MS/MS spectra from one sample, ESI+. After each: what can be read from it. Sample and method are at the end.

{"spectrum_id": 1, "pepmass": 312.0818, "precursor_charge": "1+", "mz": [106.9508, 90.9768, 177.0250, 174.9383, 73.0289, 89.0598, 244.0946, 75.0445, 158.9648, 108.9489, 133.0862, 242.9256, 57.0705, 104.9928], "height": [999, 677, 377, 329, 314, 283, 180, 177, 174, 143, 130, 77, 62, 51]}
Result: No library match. No confident formula. By mass alone: 133.0862 C6H13O3+, 89.0598 C4H9O2+, 75.0445 C3H7O2+, 73.0289 C3H5O2+, 57.0705 C4H9+. Commonly read as 89.0598 (polyethylene glycol unit), though other structures fit. Retention time: 0.2 min.

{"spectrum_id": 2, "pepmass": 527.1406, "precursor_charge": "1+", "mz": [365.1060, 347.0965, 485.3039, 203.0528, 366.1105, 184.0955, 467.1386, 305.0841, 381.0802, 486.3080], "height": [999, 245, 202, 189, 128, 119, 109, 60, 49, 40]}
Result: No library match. Tentative formulas, best first: C20H29N2NaO11P+, score 0.47. Retention time: 0.3 min.

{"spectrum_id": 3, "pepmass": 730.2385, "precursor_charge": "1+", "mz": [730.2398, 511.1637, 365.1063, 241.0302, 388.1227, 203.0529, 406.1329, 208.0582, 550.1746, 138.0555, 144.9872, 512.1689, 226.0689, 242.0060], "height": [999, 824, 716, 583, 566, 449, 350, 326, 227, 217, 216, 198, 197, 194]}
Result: Likely Glycan LNT, CC(=O)NC1C(OC2C(O)C(CO)OC(OC3C(CO)OC(O)C(O)C3O)C2O)OC(CO)C(O)C1OC1OC(CO)C(O)C(O)C1O or a close isomer (C26H45NO21, [M+Na]+). Likely class: Organooxygen compounds. Confidence 0.89. Retention time: 0.3 min.
Peaks:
- 730.2398: precursor
- 550.1746: C20H33NNaO15+ loss of C6H12O6
- 511.1637: C18H32NaO15+
- 406.1329: C14H25NNaO11+
- 365.1063: C12H22NaO11+
- 226.0689: C8H13NNaO5+
- 208.0582: C8H11NNaO4+
- 203.0529: C6H12NaO6+
- 138.0555: C7H8NO2+
Structure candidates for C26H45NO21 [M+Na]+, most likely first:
- 8% Glycan LNT, CC(=O)NC1C(OC2C(O)C(CO)OC(OC3C(CO)OC(O)C(O)C3O)C2O)OC(CO)C(O)C1OC1OC(CO)C(O)C(O)C1O
- 8% beta-Gal-(1->3)-GlcNAc-(1->3)-Gal-(1->3)-Glc, CC(=O)NC1C(OC2C(O)C(CO)OC(OC3C(O)C(O)OC(CO)C3O)C2O)OC(CO)C(O)C1OC1OC(CO)C(O)C(O)C1O
- 84% not listed

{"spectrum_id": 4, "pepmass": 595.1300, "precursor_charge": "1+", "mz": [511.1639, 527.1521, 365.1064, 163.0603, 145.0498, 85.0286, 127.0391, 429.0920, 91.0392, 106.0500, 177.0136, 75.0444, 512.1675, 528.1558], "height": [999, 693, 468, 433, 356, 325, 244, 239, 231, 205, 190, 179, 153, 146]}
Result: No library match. No confident formula. By mass alone: 106.0500 C3H8NO3+, 91.0392 C3H7O3+, 85.0286 C4H5O2+, 75.0444 C3H7O2+. Retention time: 0.3 min.

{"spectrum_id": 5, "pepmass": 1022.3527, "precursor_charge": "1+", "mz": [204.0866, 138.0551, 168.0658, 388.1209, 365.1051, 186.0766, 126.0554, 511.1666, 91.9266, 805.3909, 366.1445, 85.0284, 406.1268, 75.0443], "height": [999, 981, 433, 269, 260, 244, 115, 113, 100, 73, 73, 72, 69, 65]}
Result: C38H65NNaO29+; most likely C38H65NO29 as [M+Na]+. No structure assigned. Another ion of the same compound would help confirm this. Confidence 0.70. Retention time: 0.3 min.
Peaks:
- 388.1209: C14H23NNaO10+
- 365.1051: C12H22NaO11+
- 204.0866: C8H14NO5+
- 186.0766: C8H12NO4+
- 168.0658: C8H10NO3+
- 138.0551: C7H8NO2+
- 126.0554: C6H8NO2+
- 85.0284: C4H5O2+
- 75.0443: C3H7O2+

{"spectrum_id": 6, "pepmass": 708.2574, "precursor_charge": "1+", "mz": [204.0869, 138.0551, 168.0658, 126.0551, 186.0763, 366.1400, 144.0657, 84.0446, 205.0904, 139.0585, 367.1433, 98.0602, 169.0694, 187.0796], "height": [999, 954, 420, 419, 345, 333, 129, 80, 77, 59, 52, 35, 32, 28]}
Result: Tentatively (a-mannosyl)2-b-mannosyl-N-acetylglucosamine, CC(=O)NC1C(O)OC(CO)C(OC2OC(CO)C(O)C(OC3OC(CO)C(O)C(OC4OC(CO)C(O)C(O)C4O)C3O)C2O)C1O or a related isomer (C26H45NO21, [M+H]+). Likely class: Organooxygen compounds. Confidence 0.53. Retention time: 0.3 min.
Peaks:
- 366.1400: C14H24NO10+
- 204.0869: C8H14NO5+
- 186.0763: C8H12NO4+
- 168.0658: C8H10NO3+
- 144.0657: C6H10NO3+
- 138.0551: C7H8NO2+
- 126.0551: C6H8NO2+
- 84.0446: C4H6NO+

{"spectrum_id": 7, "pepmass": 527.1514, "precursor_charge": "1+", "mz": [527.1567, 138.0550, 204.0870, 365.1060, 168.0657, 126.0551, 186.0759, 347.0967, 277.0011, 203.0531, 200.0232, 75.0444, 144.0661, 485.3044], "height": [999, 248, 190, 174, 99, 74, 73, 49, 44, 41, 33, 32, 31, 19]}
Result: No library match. No confident formula. By mass alone: 144.0661 C6H10NO3+, 75.0444 C3H7O2+. Retention time: 0.3 min.

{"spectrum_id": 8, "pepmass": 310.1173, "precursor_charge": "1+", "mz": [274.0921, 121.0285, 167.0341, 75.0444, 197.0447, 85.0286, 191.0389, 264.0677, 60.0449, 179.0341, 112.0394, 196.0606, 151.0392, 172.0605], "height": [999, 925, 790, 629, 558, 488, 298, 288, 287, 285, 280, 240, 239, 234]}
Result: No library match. No confident formula. By mass alone: 112.0394 C5H6NO2+, 85.0286 C4H5O2+, 75.0444 C3H7O2+, 60.0449 C2H6NO+. Retention time: 0.4 min.

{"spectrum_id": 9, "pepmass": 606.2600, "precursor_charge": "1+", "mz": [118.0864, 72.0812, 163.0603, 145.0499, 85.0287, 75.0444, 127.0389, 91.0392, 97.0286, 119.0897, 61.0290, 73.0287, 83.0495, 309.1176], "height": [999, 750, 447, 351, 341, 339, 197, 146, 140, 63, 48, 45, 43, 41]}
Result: Ion formula probably C23H44NO17+. Confidence 0.50. Retention time: 0.4 min.
Peaks:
- 309.1176: C12H21O9+
- 163.0603: C6H11O5+
- 145.0499: C6H9O4+
- 127.0389: C6H7O3+
- 118.0864: C5H12NO2+
- 97.0286: C5H5O2+
- 91.0392: C3H7O3+
- 85.0287: C4H5O2+
- 83.0495: C5H7O+
- 75.0444: C3H7O2+
- 73.0287: C3H5O2+
- 72.0812: C4H10N+
- 61.0290: C2H5O2+

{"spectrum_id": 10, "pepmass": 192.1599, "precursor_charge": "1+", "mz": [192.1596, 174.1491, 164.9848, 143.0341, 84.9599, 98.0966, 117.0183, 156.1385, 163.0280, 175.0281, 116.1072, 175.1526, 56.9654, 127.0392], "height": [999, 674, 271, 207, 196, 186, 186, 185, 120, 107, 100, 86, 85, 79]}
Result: Tentatively Triisopropanolamine, CC(O)CN(CC(C)O)CC(C)O (C9H21NO3, [M+H]+). Retention time: 0.4 min.

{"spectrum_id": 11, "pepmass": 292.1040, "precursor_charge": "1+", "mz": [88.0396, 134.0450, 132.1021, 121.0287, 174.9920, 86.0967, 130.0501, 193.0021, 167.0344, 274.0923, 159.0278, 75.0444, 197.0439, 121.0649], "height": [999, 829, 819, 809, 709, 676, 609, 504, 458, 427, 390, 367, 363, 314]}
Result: Tentatively N-acetylneuraminate, CC(=O)NC1C(O)CC(O)(C(=O)O)OC1C(O)C(O)CO or a related isomer (C11H19NO9, [M+H-H2O]+). Confidence 0.56. Retention time: 0.4 min.
Peaks:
- 274.0923: C11H16NO7+ loss of H2O
- 197.0439: C9H9O5+ loss of C2H9NO3
- 167.0344: C8H7O4+ loss of C3H11NO4
- 134.0450: C4H8NO4+ loss of C7H10O4
- 132.1021: C6H14NO2+ loss of C5H4O6
- 130.0501: C5H8NO3+ loss of C6H10O5
- 121.0649: C8H9O+ loss of C3H9NO7
- 121.0287: C7H5O2+ loss of C4H13NO6
- 88.0396: C3H6NO2+
- 86.0967: C5H12N+
- 75.0444: C3H7O2+
Structure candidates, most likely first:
- 45% N-acetylneuraminate, CC(=O)NC1C(O)CC(O)(C(=O)O)OC1C(O)C(O)CO as [M+H-H2O]+
- 11% 5-N-Acetyl-2-deoxy-2,3-didehydro-neuraminic acid, CC(=O)NC1C(O)C=C(C(=O)O)OC1C(O)C(O)CO as [M+H]+
- 44% not listed

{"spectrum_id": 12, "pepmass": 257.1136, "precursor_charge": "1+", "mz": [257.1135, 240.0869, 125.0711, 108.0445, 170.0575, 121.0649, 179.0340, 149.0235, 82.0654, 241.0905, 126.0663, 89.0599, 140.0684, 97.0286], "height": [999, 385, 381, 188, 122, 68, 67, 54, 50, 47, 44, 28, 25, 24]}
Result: Tentatively 1-(beta-Ribofuranosyl)-1,4-dihydronicotinamide, NC(=O)C1=CN(C2OC(CO)C(O)C2O)C=CC1 (C11H16N2O5, [M+H]+). Confidence 0.54. Retention time: 0.4 min.
Peaks:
- 257.1135: precursor
- 240.0869: C11H14NO5+ loss of NH3
- 179.0340: C9H7O4+ loss of C2H10N2O
- 170.0575: C8H10O4+•
- 149.0235: C8H5O3+ loss of C3H12N2O2
- 125.0711: C6H9N2O+ loss of C5H8O4
- 121.0649: C8H9O+ loss of C3H8N2O4
- 108.0445: C6H6NO+ loss of C5H11NO4
- 97.0286: C5H5O2+ loss of C6H12N2O3
- 89.0599: C4H9O2+ loss of C7H8N2O3
- 82.0654: C5H8N+ loss of C6H9NO5
Structure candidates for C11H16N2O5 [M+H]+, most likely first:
- 54% 1-(beta-Ribofuranosyl)-1,4-dihydronicotinamide, NC(=O)C1=CN(C2OC(CO)C(O)C2O)C=CC1
- 3% NC(=O)C1=CN(C2(O)COC(CO)C2O)C=CC1
- 43% not listed

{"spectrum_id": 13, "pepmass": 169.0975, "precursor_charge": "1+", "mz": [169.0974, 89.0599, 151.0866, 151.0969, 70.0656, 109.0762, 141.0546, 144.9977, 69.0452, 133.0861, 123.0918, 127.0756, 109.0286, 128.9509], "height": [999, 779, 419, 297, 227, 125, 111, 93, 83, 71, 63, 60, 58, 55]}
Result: C8H13N2O2+; most likely C8H12N2O2 as [M+H]+. No structure assigned. Confidence 0.79. Retention time: 0.4 min.
Peaks:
- 169.0974: precursor
- 151.0866: C8H11N2O+ loss of H2O
- 127.0756: C7H11O2+ loss of CH2N2
- 123.0918: C7H11N2+ loss of CH2O2
- 109.0762: C6H9N2+ loss of C2H4O2
- 109.0286: C6H5O2+ loss of C2H8N2
- 70.0656: C4H8N+ loss of C4H5NO2
- 69.0452: C3H5N2+ loss of C5H8O2

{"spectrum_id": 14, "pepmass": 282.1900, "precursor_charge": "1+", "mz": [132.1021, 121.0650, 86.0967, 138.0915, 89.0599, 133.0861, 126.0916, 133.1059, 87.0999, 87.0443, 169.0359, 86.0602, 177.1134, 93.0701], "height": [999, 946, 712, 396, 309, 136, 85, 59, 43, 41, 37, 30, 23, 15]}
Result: C12H28NO6+; most likely C12H27NO6 as [M+H]+. No structure assigned. Confidence 0.79. Retention time: 0.4 min.
Peaks:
- 138.0915: C8H12NO+ loss of C4H16O5
- 133.0861: C6H13O3+ loss of C6H15NO3
- 132.1021: C6H14NO2+ loss of C6H14O4
- 126.0916: C7H12NO+ loss of C5H16O5
- 121.0650: C8H9O+ loss of C4H19NO5
- 89.0599: C4H9O2+ loss of C8H19NO4
- 87.0443: C4H7O2+ loss of C8H21NO4
- 86.0967: C5H12N+ loss of C7H16O6
Structure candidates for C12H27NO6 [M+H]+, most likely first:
- 18% OCCOCCOCCOCCN(CCO)CCO
- 7% OCCOCCNCCOCCOCCOCCO
- 75% not listed

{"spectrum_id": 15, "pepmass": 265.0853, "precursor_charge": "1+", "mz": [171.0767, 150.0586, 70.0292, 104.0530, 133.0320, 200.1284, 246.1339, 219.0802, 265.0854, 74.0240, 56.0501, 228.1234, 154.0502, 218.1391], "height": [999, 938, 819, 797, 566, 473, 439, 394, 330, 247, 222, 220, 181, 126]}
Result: Likely CSCCC(NC(=O)CC(N)C(=O)O)C(=O)O (C9H16N2O5S, [M+H]+). Confidence 0.78. Retention time: 0.4 min.
Peaks:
- 265.0854: precursor
- 219.0802: C8H15N2O3S+ loss of CH2O2
- 171.0767: C7H11N2O3+ loss of C2H6O2S
- 154.0502: C7H8NO3+ loss of C2H9NO2S
- 150.0586: C5H12NO2S+ loss of C4H5NO3
- 133.0320: C5H9O2S+ loss of C4H8N2O3
- 104.0530: C4H10NS+ loss of C5H7NO5
- 74.0240: C2H4NO2+ loss of C7H13NO3S
- 70.0292: C3H4NO+ loss of C6H13NO4S
- 56.0501: C3H6N+
Structure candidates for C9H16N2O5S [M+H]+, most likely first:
- 78% CSCCC(NC(=O)CC(N)C(=O)O)C(=O)O
- 22% not listed

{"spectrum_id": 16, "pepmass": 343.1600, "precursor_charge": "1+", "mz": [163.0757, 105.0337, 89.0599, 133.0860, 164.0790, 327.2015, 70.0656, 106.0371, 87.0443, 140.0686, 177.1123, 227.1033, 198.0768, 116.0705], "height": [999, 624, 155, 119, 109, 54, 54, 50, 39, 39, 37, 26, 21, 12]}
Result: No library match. No confident formula. By mass alone: 89.0599 C4H9O2+, 70.0656 C4H8N+. Commonly read as 89.0599 (polyethylene glycol unit), though other structures fit. Retention time: 0.5 min.

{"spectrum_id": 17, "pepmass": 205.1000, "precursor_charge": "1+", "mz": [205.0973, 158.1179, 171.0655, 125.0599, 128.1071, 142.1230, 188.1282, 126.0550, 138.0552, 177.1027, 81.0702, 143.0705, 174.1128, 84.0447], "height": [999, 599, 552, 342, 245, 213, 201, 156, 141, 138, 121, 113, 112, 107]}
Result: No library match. No confident formula. By mass alone: 158.1179 C8H16NO2+, 142.1230 C8H16NO+, 84.0447 C4H6NO+, 81.0702 C6H9+. Commonly read as 84.0447 (glutamate or glutamine fragment), though other structures fit. Retention time: 0.5 min.

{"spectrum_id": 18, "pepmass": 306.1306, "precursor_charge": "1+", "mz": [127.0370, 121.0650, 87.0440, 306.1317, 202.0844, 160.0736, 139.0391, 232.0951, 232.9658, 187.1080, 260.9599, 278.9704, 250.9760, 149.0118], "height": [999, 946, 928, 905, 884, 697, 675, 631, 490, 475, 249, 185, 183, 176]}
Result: Ion formula probably C14H21NNaO5+. Confidence 0.75. Retention time: 0.6 min.
Peaks:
- 306.1317: precursor
- 232.0951: C11H15NNaO3+ loss of C3H6O2
- 202.0844: C10H13NNaO2+ loss of C4H8O3
- 160.0736: C8H11NNaO+ loss of C6H10O4
- 139.0391: C7H7O3+ loss of C7H14NNaO2
- 127.0370: C4H8NaO3+ loss of C10H13NO2
- 121.0650: C8H9O+ loss of C6H12NNaO4
- 87.0440: C4H7O2+

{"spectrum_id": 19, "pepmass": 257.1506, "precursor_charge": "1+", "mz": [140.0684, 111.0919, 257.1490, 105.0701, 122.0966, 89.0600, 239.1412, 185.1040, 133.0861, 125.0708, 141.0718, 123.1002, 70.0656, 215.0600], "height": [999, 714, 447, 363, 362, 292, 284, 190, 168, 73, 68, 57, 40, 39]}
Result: Ion formula probably C15H22NaO2+. Another ion of the same compound would help confirm this. Some main peaks are unassigned, so the spectrum may be mixed. Retention time: 0.7 min.

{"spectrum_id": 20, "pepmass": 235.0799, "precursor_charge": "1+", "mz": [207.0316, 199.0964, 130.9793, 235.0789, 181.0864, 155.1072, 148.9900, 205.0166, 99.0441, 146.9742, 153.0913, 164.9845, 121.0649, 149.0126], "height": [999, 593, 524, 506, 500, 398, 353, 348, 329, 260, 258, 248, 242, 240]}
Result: The ion is C8H12N4NaO3+. Another ion of the same compound would help confirm this. Some main peaks are unassigned, so the spectrum may be mixed. Retention time: 0.7 min.

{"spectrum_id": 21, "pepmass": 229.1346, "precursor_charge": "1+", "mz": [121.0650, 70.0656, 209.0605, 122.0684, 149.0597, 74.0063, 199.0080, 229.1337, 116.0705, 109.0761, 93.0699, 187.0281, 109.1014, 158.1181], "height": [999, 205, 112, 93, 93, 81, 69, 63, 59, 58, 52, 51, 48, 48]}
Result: Ion formula probably C14H17N2O+. This spectrum alone may not be enough to confirm it. Confidence 0.81. Retention time: 0.8 min.
Peaks:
- 229.1337: precursor
- 121.0650: C8H9O+ loss of C6H8N2
- 109.1014: C8H13+ loss of C6H4N2O
- 109.0761: C6H9N2+ loss of C8H8O
- 93.0699: C7H9+ loss of C7H8N2O
- 70.0656: C4H8N+ loss of C10H9NO

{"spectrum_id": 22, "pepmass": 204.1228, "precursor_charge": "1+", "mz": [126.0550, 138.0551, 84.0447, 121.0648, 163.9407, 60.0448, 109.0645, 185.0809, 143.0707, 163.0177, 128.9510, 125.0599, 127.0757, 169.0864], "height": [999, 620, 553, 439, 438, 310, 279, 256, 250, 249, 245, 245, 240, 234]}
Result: The ion is C9H18NO4+. This scan alone may not settle the call. Confidence 0.97. Retention time: 0.8 min.
Peaks:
- 169.0864: C9H13O3+ loss of H2O + NH3
- 143.0707: C7H11O3+ loss of C2H7NO
- 127.0757: C7H11O2+ loss of C2H7NO2
- 125.0599: C7H9O2+ loss of C2H9NO2
- 121.0648: C8H9O+ loss of CH9NO3
- 109.0645: C7H9O+ loss of C2H9NO3

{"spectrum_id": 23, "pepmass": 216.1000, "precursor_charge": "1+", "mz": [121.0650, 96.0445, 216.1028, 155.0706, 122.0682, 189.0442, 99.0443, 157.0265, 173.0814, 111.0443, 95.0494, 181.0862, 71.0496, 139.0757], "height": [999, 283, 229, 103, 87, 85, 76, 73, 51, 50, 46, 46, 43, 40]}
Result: C11H15NNaO2+; most likely C11H15NO2 as [M+Na]+. No structure assigned. Another ion of the same compound would help confirm this. Confidence 0.81. Retention time: 0.9 min.
Peaks:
- 157.0265: C8H6NaO2+ loss of C3H9N
- 155.0706: C9H10NNa+•
- 121.0650: C8H9O+ loss of C3H6NNaO
- 111.0443: C6H7O2+ loss of C5H8NNa
- 99.0443: C5H7O2+ loss of C6H8NNa
- 96.0445: C5H6NO+ loss of C6H9NaO
- 95.0494: C6H7O+ loss of C5H8NNaO
- 71.0496: C4H7O+ loss of C7H8NNaO

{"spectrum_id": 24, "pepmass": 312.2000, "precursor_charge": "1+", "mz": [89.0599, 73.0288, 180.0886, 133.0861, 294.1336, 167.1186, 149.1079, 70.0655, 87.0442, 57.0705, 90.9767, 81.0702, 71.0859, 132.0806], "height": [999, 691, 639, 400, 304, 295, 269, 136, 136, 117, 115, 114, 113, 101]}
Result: C13H30NO7+; most likely C13H26O7 as [M+NH4]+. No structure assigned. This scan alone may not settle the call. Confidence 0.71. Retention time: 0.9 min.
Peaks:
- 133.0861: C6H13O3+ loss of C7H17NO4
- 89.0599: C4H9O2+
- 87.0442: C4H7O2+
- 81.0702: C6H9+
- 73.0288: C3H5O2+
- 71.0859: C5H11+
- 57.0705: C4H9+
Structure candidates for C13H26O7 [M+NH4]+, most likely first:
- 12% O=CCCOCCOCCOCCOCCOCCO (in silico)
- 4% OCCOCCOCCOCCOCCOCC1CO1
- 84% not listed

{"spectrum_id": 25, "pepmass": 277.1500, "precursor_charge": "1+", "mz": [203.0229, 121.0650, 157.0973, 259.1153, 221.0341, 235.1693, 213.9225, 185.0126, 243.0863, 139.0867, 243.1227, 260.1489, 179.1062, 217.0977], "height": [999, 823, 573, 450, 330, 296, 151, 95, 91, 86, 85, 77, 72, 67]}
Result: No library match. No confident formula. Retention time: 0.9 min.

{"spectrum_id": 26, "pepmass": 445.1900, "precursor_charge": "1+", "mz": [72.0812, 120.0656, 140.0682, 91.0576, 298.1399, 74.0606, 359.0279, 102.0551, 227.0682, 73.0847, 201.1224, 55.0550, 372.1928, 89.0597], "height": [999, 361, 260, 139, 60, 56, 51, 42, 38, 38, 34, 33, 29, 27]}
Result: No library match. No confident formula. By mass alone: 120.0656 C4H10NO3+, 74.0606 C3H8NO+, 72.0812 C4H10N+. Retention time: 0.9 min.

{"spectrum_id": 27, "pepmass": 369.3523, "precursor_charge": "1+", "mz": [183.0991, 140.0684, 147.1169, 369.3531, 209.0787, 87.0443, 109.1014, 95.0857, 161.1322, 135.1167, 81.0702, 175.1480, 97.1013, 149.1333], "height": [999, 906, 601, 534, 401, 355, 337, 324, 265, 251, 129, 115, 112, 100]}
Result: Ion formula probably C27H45+. Retention time: 1.0 min.

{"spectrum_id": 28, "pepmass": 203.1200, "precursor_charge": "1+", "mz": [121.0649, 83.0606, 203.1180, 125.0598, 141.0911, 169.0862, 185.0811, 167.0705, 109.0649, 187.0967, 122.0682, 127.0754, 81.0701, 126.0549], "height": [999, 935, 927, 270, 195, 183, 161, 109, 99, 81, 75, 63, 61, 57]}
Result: C12H15N2O+; most likely C12H14N2O as [M+H]+. No structure assigned. Confidence 0.87. Retention time: 1.0 min.
Peaks:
- 203.1180: precursor
- 121.0649: C8H9O+ loss of C4H6N2
- 109.0649: C7H9O+ loss of C5H6N2
- 83.0606: C4H7N2+ loss of C8H8O
- 81.0701: C6H9+ loss of C6H6N2O

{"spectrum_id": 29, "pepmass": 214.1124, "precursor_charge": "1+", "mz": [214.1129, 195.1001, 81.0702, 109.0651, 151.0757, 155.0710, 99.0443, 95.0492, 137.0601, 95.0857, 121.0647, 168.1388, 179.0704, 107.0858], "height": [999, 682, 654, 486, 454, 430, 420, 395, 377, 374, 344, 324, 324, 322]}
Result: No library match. No confident formula. By mass alone: 168.1388 C10H18NO+, 107.0858 C8H11+, 95.0857 C7H11+, 81.0702 C6H9+. Retention time: 1.2 min.

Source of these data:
Sample origin: Homo sapiens
Acquired on: Q Exactive
Method: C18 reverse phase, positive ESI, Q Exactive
Time: day 7
Extract: ethanol-water (9:1)
Material: feces
